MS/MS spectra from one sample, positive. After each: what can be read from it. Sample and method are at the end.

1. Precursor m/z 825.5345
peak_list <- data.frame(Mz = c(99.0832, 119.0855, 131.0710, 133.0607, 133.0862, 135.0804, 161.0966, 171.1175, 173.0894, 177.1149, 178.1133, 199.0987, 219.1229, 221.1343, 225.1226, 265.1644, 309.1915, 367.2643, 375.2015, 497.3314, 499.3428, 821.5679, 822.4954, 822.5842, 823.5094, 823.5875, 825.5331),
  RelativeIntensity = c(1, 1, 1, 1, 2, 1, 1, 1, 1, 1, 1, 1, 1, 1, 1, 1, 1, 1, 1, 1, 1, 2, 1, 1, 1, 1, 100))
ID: By mass alone: 135.0804 C9H11O+, 133.0862 C6H13O3+, 119.0855 C9H11+. Commonly read as 133.0862 (polyethylene glycol unit), though other structures fit. tR 411 s.

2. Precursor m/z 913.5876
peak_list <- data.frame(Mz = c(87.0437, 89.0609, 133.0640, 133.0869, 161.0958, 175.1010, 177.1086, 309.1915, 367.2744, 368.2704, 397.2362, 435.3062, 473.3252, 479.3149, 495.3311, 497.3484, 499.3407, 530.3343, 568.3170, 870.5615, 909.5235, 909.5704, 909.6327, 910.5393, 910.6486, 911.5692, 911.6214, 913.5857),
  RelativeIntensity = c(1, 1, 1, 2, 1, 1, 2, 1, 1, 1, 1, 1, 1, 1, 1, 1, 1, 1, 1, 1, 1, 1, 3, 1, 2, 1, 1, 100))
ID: Ion formula probably C44H90KO16+. Another ion of the same compound would help confirm this. tR 409 s.

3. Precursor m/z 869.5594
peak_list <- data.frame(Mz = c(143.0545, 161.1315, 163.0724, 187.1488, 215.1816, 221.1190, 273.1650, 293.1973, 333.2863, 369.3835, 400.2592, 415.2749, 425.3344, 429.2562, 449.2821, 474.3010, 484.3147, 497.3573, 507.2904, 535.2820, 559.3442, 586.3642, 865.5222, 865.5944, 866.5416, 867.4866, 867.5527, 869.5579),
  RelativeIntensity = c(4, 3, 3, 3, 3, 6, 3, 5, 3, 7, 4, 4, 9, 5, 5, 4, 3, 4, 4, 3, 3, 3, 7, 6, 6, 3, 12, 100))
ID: By mass alone: 161.1315 C12H17+. tR 403 s.

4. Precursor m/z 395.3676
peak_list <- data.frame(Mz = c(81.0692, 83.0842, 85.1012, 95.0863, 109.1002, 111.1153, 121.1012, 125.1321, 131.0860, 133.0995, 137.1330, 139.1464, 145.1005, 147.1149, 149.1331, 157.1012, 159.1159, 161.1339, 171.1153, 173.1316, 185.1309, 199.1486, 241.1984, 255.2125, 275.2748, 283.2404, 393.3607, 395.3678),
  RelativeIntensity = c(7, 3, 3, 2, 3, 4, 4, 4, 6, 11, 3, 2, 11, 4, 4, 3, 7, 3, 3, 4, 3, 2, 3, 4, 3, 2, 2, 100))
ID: Ion formula probably C29H47+. Class: Steroids and steroid derivatives. Estimated probability 0.88. tR 412 s.
Candidates, with the chance of each: Ikshusterol, CCC(CCC(C)C1CCC2C3C(O)C=C4CC(O)CCC4(C)C3CCC12C)C(C)C as [M+H-2H2O]+ (0.19); Stigmast-4-ene-3,6-diol, CCC(CCC(C)C1CCC2C3CC(O)C4=CC(O)CCC4(C)C3CCC12C)C(C)C as [M+H-2H2O]+ (0.04); CCC(CCC(C)C1CCC2C3C=CC4=CC=CCC4(C)C3CCC12C)C(C)C as [M+H]+ (0.04); not listed (0.73)

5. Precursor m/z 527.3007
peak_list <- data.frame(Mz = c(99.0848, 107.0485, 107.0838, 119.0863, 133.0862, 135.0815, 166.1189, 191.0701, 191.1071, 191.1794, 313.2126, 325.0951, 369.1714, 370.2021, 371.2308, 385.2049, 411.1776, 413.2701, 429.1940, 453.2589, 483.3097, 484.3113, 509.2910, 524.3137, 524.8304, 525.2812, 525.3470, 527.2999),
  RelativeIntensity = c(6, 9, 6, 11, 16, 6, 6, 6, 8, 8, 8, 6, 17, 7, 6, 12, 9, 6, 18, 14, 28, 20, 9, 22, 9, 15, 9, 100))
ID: Mass differences fit H2O to 509.2910, CO2 to 483.3097. Ion formula probably C31H43O7+. tR 406 s.

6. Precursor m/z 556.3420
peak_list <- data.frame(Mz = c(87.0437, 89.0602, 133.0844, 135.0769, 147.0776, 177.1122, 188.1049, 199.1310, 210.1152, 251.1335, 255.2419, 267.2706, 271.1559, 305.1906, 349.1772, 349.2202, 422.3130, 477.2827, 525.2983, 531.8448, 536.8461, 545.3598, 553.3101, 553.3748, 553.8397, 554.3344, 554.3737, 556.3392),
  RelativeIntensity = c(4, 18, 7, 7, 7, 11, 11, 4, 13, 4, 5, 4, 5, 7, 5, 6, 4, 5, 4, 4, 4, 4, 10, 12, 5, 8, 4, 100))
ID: Mass differences fit CH5N to 525.2983. By mass alone: 89.0602 C4H9O2+, 87.0437 C4H7O2+. Commonly read as 89.0602 (polyethylene glycol unit), though other structures fit. tR 405 s.

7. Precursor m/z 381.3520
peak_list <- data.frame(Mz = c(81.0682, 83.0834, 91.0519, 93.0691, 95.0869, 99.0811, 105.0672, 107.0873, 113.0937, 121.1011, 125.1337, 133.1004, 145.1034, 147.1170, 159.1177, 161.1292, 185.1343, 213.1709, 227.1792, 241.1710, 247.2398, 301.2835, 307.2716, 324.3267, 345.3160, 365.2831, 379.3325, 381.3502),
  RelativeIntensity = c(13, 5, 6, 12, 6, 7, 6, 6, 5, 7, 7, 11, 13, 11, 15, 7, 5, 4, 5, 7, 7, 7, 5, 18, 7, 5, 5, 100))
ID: Ion formula probably C28H45+. A better scan would help confirm this. tR 403 s.

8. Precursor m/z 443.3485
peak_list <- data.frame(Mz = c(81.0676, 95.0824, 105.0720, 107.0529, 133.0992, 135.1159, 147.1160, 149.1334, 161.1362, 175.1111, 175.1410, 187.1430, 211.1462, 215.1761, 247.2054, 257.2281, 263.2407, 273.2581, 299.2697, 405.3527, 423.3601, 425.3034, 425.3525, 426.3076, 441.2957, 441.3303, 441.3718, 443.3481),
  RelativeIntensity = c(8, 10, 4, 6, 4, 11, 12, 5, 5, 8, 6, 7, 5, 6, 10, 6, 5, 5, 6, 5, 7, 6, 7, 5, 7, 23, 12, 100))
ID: By mass alone: 147.1160 C11H15+, 135.1159 C10H15+. tR 403 s.

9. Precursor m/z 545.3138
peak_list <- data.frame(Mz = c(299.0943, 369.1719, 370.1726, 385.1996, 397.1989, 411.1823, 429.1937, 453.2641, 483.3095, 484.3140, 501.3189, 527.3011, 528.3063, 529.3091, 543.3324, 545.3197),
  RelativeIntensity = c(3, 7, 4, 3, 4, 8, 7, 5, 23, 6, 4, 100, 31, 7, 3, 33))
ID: Mass differences fit H2O to 527.3011. Ion formula probably C31H45O8+. Another ion of the same compound would help confirm this. Estimated probability 0.53. tR 406 s.

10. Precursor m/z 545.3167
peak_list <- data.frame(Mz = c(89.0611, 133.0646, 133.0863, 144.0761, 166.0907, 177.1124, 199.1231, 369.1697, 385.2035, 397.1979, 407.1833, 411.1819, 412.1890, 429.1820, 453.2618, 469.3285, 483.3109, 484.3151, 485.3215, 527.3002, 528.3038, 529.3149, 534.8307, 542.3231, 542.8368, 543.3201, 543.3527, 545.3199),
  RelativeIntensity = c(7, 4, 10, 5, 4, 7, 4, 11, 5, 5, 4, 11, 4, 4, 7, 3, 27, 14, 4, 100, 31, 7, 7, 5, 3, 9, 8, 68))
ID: By mass alone: 144.0761 C5H10N3O2+, 133.0863 C6H13O3+. tR 405 s.

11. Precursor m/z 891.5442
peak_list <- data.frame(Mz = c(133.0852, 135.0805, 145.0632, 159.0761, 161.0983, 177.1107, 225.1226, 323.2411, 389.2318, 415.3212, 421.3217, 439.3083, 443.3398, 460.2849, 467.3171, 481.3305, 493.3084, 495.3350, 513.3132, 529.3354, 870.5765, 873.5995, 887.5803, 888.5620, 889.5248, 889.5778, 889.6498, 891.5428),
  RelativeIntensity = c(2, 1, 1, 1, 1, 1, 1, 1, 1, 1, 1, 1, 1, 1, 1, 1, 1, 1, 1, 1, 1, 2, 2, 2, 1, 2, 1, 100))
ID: By mass alone: 159.0761 C6H11N2O3+, 135.0805 C9H11O+. tR 411 s.

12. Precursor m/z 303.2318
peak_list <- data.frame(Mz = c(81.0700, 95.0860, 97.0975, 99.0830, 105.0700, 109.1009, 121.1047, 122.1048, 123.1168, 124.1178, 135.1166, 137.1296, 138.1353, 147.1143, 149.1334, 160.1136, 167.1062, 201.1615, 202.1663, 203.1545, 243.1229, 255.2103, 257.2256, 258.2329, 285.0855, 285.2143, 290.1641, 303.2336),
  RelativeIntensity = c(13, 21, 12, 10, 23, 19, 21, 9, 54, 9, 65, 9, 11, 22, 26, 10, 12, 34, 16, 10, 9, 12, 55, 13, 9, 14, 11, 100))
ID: Mass differences fit CH2O2 to 257.2256. By mass alone: 135.1166 C10H15+, 123.1168 C9H15+, 105.0700 C8H9+. Ranked ion formulas (unconfirmed): C20H31O2+ (score 0.66, explains 55%). tR 406 s.

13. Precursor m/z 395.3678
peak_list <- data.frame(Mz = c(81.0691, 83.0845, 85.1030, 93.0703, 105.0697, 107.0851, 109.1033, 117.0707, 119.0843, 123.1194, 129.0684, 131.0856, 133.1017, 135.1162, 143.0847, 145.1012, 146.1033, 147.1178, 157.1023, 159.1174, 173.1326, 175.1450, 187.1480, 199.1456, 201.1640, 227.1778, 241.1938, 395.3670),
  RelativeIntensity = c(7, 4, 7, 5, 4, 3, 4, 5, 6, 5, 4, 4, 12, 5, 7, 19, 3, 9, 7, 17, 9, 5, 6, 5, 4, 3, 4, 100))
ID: Ion formula probably C29H47+. Estimated probability 0.88. tR 411 s.
Candidates, with the chance of each: Ikshusterol, CCC(CCC(C)C1CCC2C3C(O)C=C4CC(O)CCC4(C)C3CCC12C)C(C)C as [M+H-2H2O]+ (0.19); Stigmast-4-ene-3,6-diol, CCC(CCC(C)C1CCC2C3CC(O)C4=CC(O)CCC4(C)C3CCC12C)C(C)C as [M+H-2H2O]+ (0.04); CCC(CCC(C)C1CCC2C3C=CC4=CC=CCC4(C)C3CCC12C)C(C)C as [M+H]+ (0.04); not listed (0.73)

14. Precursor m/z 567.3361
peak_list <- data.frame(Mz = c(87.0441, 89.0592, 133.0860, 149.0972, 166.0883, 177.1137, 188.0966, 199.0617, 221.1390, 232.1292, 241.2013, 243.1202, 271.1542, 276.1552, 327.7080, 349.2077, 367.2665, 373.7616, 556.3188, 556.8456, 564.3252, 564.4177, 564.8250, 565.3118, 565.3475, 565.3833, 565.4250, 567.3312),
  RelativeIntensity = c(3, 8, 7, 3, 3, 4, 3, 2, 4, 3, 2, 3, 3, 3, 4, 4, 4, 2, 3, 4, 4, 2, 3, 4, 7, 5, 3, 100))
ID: By mass alone: 133.0860 C6H13O3+, 89.0592 C4H9O2+, 87.0441 C4H7O2+. Commonly read as 133.0860 (polyethylene glycol unit), 89.0592 (polyethylene glycol unit), though other structures fit. tR 405 s.

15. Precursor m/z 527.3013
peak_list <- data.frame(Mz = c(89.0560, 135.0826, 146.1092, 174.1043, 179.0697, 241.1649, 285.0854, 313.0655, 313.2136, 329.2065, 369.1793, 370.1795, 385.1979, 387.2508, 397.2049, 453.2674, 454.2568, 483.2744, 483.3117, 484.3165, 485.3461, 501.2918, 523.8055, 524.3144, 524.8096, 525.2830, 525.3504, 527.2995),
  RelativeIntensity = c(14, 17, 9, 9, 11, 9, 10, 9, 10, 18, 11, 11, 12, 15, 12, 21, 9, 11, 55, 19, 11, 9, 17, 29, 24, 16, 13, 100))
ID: Mass differences fit CO2 to 483.3117. Ion formula probably C31H43O7+. A better scan would help confirm this. tR 407 s.
